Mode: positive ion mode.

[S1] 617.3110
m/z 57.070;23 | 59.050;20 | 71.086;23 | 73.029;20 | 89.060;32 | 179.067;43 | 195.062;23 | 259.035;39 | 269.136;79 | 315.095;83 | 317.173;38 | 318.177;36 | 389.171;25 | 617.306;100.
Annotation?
By mass alone: 89.060 C4H9O2+, 73.029 C3H5O2+, 71.086 C5H11+, 59.050 C3H7O+, 57.070 C4H9+. RT 307 s.

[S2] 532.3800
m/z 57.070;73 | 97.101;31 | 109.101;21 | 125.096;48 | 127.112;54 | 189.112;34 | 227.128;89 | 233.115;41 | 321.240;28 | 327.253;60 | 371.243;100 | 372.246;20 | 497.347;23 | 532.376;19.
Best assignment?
Tentative composition C28H54NO8+. RT 310 s.
Annotated peaks: 497.347 = C28H49O7+ | 371.243 = C20H35O6+ | 327.253 = C19H35O4+ | 227.128 = C12H19O4+ | 189.112 = C9H17O4+ | 127.112 = C8H15O+ | 109.101 = C8H13+ | 97.101 = C7H13+ | 57.070 = C4H9+

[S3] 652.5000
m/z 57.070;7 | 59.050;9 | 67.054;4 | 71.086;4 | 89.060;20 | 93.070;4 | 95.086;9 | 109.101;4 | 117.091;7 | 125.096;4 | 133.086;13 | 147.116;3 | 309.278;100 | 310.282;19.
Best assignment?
[M+NH4]+ of C34H66O10; a weak lead is CCCCCCCCC=CCCCCCCCC(=O)OCCOCCOCCOCCOCCOCCOCCOCCO or something close to it. Confidence 0.56. RT 315 s.
Annotated peaks: 309.278 = C20H37O2+ | 117.091 = C6H13O2+ | 109.101 = C8H13+ | 95.086 = C7H11+ | 71.086 = C5H11+ | 67.054 = C5H7+ | 59.050 = C3H7O+ | 57.070 = C4H9+
Chance of each structure for C34H66O10 [M+NH4]+: 56% CCCCCCCCC=CCCCCCCCC(=O)OCCOCCOCCOCCOCCOCCOCCOCCO | 44% other

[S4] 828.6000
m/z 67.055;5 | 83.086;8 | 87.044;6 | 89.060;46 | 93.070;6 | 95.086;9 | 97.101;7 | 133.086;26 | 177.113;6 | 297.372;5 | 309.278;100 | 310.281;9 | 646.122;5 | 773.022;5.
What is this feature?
[M+NH4]+ of C42H82O14; a weak lead is CCCCCCCCC=CCCCCCCCC(=O)OCCOCCOCCOCCOCCOCCOCCOCCOCCOCCOCCOCCO or something close to it. Confidence 0.67. RT 312 s.
Annotated peaks: 309.278 = C20H37O2+ | 177.113 = C8H17O4+ | 97.101 = C7H13+ | 95.086 = C7H11+ | 93.070 = C7H9+ | 89.060 = C4H9O2+ | 87.044 = C4H7O2+ | 83.086 = C6H11+ | 67.055 = C5H7+
Chance of each structure for C42H82O14 [M+NH4]+: 67% CCCCCCCCC=CCCCCCCCC(=O)OCCOCCOCCOCCOCCOCCOCCOCCOCCOCCOCCOCCO | 33% other

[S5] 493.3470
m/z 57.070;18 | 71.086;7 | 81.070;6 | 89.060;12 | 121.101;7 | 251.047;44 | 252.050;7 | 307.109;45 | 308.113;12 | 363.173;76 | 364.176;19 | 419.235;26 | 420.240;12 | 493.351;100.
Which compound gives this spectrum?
By mass alone: 89.060 C4H9O2+, 81.070 C6H9+, 71.086 C5H11+, 57.070 C4H9+. RT 308 s.

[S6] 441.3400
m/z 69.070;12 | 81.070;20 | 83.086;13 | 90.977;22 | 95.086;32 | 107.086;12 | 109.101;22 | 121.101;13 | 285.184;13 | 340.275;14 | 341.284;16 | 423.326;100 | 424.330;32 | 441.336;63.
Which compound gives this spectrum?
Likely formula C29H44O3 ([M+H]+, ion C29H45O3+). This scan alone may not settle the call. Confidence 0.72. RT 305 s.
Annotated peaks: 441.336 = C29H45O3+ precursor | 423.326 = C29H43O2+ | 341.284 = C24H37O+ | 285.184 = C19H25O2+ | 109.101 = C8H13+ | 107.086 = C8H11+ | 95.086 = C7H11+ | 83.086 = C6H11+ | 81.070 = C6H9+ | 69.070 = C5H9+

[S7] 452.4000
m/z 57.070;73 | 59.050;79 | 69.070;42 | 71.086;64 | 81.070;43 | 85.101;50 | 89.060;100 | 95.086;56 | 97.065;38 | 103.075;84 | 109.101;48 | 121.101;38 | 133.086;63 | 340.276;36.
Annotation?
By mass alone: 95.086 C7H11+, 89.060 C4H9O2+, 85.101 C6H13+, 81.070 C6H9+, 71.086 C5H11+, 69.070 C5H9+, 59.050 C3H7O+, 57.070 C4H9+. RT 307 s.

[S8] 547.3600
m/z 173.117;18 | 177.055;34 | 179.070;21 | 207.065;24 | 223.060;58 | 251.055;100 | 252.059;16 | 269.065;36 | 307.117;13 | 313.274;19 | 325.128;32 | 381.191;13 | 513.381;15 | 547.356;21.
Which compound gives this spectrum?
Tentative composition C30H52NaO7+. The call may need more than this one scan. Confidence 0.56. RT 308 s.
Annotated peaks: 547.356 = C30H52NaO7+ precursor | 313.274 = C19H37O3+ | 307.117 = C14H20NaO6+ | 223.060 = C11H11O5+ | 207.065 = C11H11O4+ | 179.070 = C10H11O3+ | 177.055 = C10H9O3+ | 173.117 = C9H17O3+

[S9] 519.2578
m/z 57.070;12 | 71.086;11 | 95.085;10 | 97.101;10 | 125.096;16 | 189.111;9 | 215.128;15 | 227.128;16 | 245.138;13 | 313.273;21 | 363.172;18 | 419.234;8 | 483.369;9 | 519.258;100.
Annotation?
By mass alone: 97.101 C7H13+, 71.086 C5H11+, 57.070 C4H9+. RT 312 s.

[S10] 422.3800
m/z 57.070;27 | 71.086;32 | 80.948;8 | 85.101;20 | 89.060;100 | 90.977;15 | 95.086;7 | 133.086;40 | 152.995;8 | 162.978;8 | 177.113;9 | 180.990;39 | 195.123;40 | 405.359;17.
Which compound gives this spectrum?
[M+NH4]+ of C23H48O5; a weak lead is 2-[2-[2-(2-pentadecoxyethoxy)ethoxy]ethoxy]ethanol, CCCCCCCCCCCCCCCOCCOCCOCCOCCO or something close to it. Confidence 0.51. RT 316 s.
Annotated peaks: 405.359 = C23H49O5+ | 195.123 = C8H19O5+ | 95.086 = C7H11+ | 85.101 = C6H13+ | 71.086 = C5H11+ | 57.070 = C4H9+
Chance of each structure for C23H48O5 [M+NH4]+: 51% 2-[2-[2-(2-pentadecoxyethoxy)ethoxy]ethoxy]ethanol, CCCCCCCCCCCCCCCOCCOCCOCCOCCO | 49% other

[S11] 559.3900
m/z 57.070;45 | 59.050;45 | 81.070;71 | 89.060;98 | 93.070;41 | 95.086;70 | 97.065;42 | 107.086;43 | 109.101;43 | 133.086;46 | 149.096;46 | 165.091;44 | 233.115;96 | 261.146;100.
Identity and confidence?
By mass alone: 109.101 C8H13+, 107.086 C8H11+, 95.086 C7H11+, 93.070 C7H9+, 89.060 C4H9O2+, 81.070 C6H9+, 59.050 C3H7O+, 57.070 C4H9+. RT 307 s.

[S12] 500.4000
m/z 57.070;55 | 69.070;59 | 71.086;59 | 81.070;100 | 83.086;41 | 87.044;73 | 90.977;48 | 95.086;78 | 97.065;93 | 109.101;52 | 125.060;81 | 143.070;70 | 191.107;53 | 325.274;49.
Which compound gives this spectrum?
By mass alone: 109.101 C8H13+, 95.086 C7H11+, 87.044 C4H7O2+, 83.086 C6H11+, 81.070 C6H9+, 71.086 C5H11+, 69.070 C5H9+, 57.070 C4H9+. RT 311 s.

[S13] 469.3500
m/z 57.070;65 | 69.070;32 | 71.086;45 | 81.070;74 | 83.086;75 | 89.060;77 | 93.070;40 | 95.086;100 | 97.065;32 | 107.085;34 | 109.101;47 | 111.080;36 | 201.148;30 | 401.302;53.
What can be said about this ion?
Tentative composition C27H49O6+. This scan alone may not settle the call. Confidence 0.84. RT 309 s.
Annotated peaks: 401.302 = C26H41O3+ | 201.148 = C11H21O3+ | 111.080 = C7H11O+ | 109.101 = C8H13+ | 107.085 = C8H11+ | 97.065 = C6H9O+ | 95.086 = C7H11+ | 93.070 = C7H9+ | 83.086 = C6H11+ | 81.070 = C6H9+ | 71.086 = C5H11+ | 69.070 = C5H9+ | 57.070 = C4H9+

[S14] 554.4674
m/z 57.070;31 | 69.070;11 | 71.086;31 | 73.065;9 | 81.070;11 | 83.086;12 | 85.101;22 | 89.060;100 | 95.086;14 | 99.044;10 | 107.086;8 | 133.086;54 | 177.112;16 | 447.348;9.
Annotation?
Likely formula C29H60O8 ([M+NH4]+, ion C29H64NO8+). This scan alone may not settle the call. Confidence 0.72. RT 314 s.
Annotated peaks: 107.086 = C8H11+ | 99.044 = C5H7O2+ | 95.086 = C7H11+ | 85.101 = C6H13+ | 83.086 = C6H11+ | 81.070 = C6H9+ | 73.065 = C4H9O+ | 71.086 = C5H11+ | 69.070 = C5H9+ | 57.070 = C4H9+
Chance of each structure for C29H60O8 [M+NH4]+: 27% CCCCCCCCCCCCCCCOCCOCCOCCOCCOCCOCCOCCO | 73% other

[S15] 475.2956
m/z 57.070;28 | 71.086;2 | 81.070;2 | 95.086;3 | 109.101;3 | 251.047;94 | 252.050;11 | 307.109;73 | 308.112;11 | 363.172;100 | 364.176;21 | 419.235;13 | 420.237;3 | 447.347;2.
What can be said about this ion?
Likely formula C28H43O4P ([M+H]+, ion C28H44O4P+). Likely class: Organic phosphoric acids and derivatives. Confidence 0.89. RT 310 s.
Annotated peaks: 419.235 = C24H36O4P+ | 363.172 = C20H28O4P+ | 307.109 = C16H20O4P+ | 251.047 = C12H12O4P+ | 57.070 = C4H9+
Chance of each structure for C28H43O4P [M+H]+: 30% bis(2,4-ditert-butylphenyl) hydrogen phosphate, CC(C)(C)c1ccc(OP(=O)(O)Oc2ccc(C(C)(C)C)cc2C(C)(C)C)c(C(C)(C)C)c1 | 7% bis(2,6-ditert-butylphenyl) hydrogen phosphate, CC(C)(C)c1cccc(C(C)(C)C)c1OP(=O)(O)Oc1c(C(C)(C)C)cccc1C(C)(C)C | 4% CC(C)(C)CC(C)(C)c1ccc(OP(=O)(O)Oc2ccc(C(C)(C)CC(C)(C)C)cc2)cc1 | 3% bis(3,5-ditert-butylphenyl) hydrogen phosphate, CC(C)(C)c1cc(OP(=O)(O)Oc2cc(C(C)(C)C)cc(C(C)(C)C)c2)cc(C(C)(C)C)c1 | 56% other

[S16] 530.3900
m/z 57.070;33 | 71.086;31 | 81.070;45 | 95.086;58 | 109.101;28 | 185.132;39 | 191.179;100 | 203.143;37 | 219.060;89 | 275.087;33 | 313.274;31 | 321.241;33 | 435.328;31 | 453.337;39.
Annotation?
By mass alone: 109.101 C8H13+, 95.086 C7H11+, 81.070 C6H9+, 71.086 C5H11+, 57.070 C4H9+. RT 312 s.

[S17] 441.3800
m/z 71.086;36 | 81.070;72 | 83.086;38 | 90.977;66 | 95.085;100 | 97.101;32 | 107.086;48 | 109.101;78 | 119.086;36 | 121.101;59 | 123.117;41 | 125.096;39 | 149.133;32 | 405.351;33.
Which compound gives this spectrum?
By mass alone: 149.133 C11H17+, 123.117 C9H15+, 119.086 C9H11+, 109.101 C8H13+, 107.086 C8H11+, 97.101 C7H13+, 95.085 C7H11+, 83.086 C6H11+, 81.070 C6H9+, 71.086 C5H11+. Tentative formulas, best first: C24H49N4O3+ (score 0.13, explains 89%). RT 315 s.

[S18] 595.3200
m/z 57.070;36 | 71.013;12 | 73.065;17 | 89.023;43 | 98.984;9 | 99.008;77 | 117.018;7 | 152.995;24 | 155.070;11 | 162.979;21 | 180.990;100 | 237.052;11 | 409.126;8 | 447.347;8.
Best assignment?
Tentative composition C28H52O11P+. Confidence 0.65. RT 307 s.
Annotated peaks: 409.126 = C16H26O10P+ | 237.052 = C8H14O6P+ | 180.990 = C4H6O6P+ | 162.979 = C4H4O5P+ | 155.070 = C8H11O3+ | 152.995 = C3H6O5P+ | 117.018 = C4H5O4+ | 99.008 = C4H3O3+ | 98.984 = H4O4P+ | 89.023 = C3H5O3+ | 73.065 = C4H9O+ | 71.013 = C3H3O2+ | 57.070 = C4H9+

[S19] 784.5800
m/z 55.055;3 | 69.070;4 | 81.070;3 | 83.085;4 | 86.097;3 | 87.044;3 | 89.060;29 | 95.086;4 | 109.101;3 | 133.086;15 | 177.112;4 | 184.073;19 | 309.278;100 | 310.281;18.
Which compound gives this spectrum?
Likely formula C40H78O13 ([M+NH4]+, ion C40H82NO13+). This scan alone may not settle the call. Confidence 0.90. RT 311 s.
Annotated peaks: 309.278 = C20H37O2+ | 95.086 = C7H11+ | 89.060 = C4H9O2+
Chance of each structure for C40H78O13 [M+NH4]+: 16% CCCCCCCCC=CCCCCCCCC(=O)OCCOCCOCCOCCOCCOCCOCCOCCOCCOCCOCCO (in silico) | 84% other

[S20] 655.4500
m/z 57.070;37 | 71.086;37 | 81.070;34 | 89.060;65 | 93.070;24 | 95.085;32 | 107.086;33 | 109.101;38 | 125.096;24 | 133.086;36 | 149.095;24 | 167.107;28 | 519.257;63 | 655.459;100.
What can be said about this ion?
By mass alone: 107.086 C8H11+, 95.085 C7H11+, 89.060 C4H9O2+, 81.070 C6H9+, 71.086 C5H11+, 57.070 C4H9+. RT 309 s.

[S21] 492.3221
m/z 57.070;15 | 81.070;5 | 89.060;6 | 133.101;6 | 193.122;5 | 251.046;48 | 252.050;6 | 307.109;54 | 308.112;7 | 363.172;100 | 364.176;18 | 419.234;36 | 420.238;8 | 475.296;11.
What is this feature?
Tentatively bis(2,4-ditert-butylphenyl) hydrogen phosphate, CC(C)(C)c1ccc(OP(=O)(O)Oc2ccc(C(C)(C)C)cc2C(C)(C)C)c(C(C)(C)C)c1 (C28H43O4P, [M+NH4]+). Confidence 0.62. RT 315 s.
Annotated peaks: 475.296 = C28H44O4P+ | 419.234 = C24H36O4P+ | 363.172 = C20H28O4P+ | 307.109 = C16H20O4P+ | 251.046 = C12H12O4P+ | 81.070 = C6H9+ | 57.070 = C4H9+
Chance of each structure for C28H43O4P [M+NH4]+: 62% bis(2,4-ditert-butylphenyl) hydrogen phosphate, CC(C)(C)c1ccc(OP(=O)(O)Oc2ccc(C(C)(C)C)cc2C(C)(C)C)c(C(C)(C)C)c1 | 4% bis(2,6-ditert-butylphenyl) hydrogen phosphate, CC(C)(C)c1cccc(C(C)(C)C)c1OP(=O)(O)Oc1c(C(C)(C)C)cccc1C(C)(C)C | 3% bis(3,5-ditert-butylphenyl) hydrogen phosphate, CC(C)(C)c1cc(OP(=O)(O)Oc2cc(C(C)(C)C)cc(C(C)(C)C)c2)cc(C(C)(C)C)c1 | 31% other

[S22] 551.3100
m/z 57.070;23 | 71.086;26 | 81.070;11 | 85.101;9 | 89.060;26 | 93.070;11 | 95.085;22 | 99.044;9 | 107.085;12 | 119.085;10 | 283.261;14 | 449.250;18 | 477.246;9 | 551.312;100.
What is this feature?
By mass alone: 119.085 C9H11+, 107.085 C8H11+, 95.085 C7H11+, 93.070 C7H9+, 89.060 C4H9O2+, 85.101 C6H13+, 81.070 C6H9+, 71.086 C5H11+, 57.070 C4H9+. RT 309 s.

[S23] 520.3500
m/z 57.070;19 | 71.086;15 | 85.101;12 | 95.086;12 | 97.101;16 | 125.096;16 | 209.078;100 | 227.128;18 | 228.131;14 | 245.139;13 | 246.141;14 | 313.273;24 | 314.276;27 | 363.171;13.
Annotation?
By mass alone: 97.101 C7H13+, 95.086 C7H11+, 85.101 C6H13+, 71.086 C5H11+, 57.070 C4H9+. RT 313 s.

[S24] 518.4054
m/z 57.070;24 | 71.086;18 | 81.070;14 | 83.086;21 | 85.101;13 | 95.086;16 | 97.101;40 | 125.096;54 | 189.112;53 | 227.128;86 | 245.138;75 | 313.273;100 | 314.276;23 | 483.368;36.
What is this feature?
Tentative composition C28H56NO7+. RT 314 s.
Annotated peaks: 483.368 = C28H51O6+ | 313.273 = C19H37O3+ | 245.138 = C12H21O5+ | 227.128 = C12H19O4+ | 189.112 = C9H17O4+ | 97.101 = C7H13+ | 95.086 = C7H11+ | 85.101 = C6H13+ | 83.086 = C6H11+ | 81.070 = C6H9+ | 71.086 = C5H11+ | 57.070 = C4H9+

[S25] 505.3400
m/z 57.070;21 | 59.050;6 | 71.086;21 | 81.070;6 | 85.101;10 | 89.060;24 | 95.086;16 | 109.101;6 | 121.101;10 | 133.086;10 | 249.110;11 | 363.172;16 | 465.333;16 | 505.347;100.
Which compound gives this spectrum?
By mass alone: 95.086 C7H11+, 89.060 C4H9O2+, 85.101 C6H13+, 81.070 C6H9+, 71.086 C5H11+, 59.050 C3H7O+, 57.070 C4H9+. RT 315 s.

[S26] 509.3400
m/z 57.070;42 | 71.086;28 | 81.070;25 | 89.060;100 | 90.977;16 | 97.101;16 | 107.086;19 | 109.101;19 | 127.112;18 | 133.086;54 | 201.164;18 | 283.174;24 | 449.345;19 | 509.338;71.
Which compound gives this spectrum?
By mass alone: 109.101 C8H13+, 107.086 C8H11+, 97.101 C7H13+, 89.060 C4H9O2+, 81.070 C6H9+, 71.086 C5H11+, 57.070 C4H9+. RT 313 s.

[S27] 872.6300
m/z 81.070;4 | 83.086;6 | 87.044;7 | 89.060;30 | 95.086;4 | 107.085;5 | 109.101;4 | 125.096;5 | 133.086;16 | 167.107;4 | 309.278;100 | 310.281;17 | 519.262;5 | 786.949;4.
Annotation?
Likely formula C44H86O15 ([M+NH4]+, ion C44H90NO15+). Confidence 0.89. RT 311 s.
Annotated peaks: 519.262 = C21H43O14+ | 309.278 = C20H37O2+ | 109.101 = C8H13+ | 107.085 = C8H11+ | 95.086 = C7H11+ | 89.060 = C4H9O2+ | 87.044 = C4H7O2+ | 83.086 = C6H11+
Chance of each structure for C44H86O15 [M+NH4]+: 20% CCCCCCCCC=CCCCCCCCC(=O)OCCOCCOCCOCCOCCOCCOCCOCCOCCOCCOCCOCCOCCO (in silico) | 80% other

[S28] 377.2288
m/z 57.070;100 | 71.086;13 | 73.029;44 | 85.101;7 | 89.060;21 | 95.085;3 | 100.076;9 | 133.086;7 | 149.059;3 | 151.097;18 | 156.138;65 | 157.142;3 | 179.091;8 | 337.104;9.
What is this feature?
By mass alone: 89.060 C4H9O2+, 85.101 C6H13+, 73.029 C3H5O2+, 71.086 C5H11+, 57.070 C4H9+. RT 308 s.

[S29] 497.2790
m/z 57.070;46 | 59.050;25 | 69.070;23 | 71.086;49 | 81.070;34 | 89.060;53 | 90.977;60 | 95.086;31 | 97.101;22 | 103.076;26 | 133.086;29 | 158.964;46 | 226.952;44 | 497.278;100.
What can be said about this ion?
Tentative composition C28H43NaO4P+. This ion alone may not settle the call. Confidence 0.78. RT 313 s.
Annotated peaks: 497.278 = C28H43NaO4P+ precursor | 97.101 = C7H13+ | 95.086 = C7H11+ | 81.070 = C6H9+ | 71.086 = C5H11+ | 69.070 = C5H9+ | 59.050 = C3H7O+ | 57.070 = C4H9+

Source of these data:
Organism or sample type: Homo sapiens
Mass spectrometer: Q Exactive
Method: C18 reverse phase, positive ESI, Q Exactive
Extract: ethanol-water (9:1)
Time: day 3
Material: oral cavity swab
Tags: SEED, untargeted metabolomics, fecal
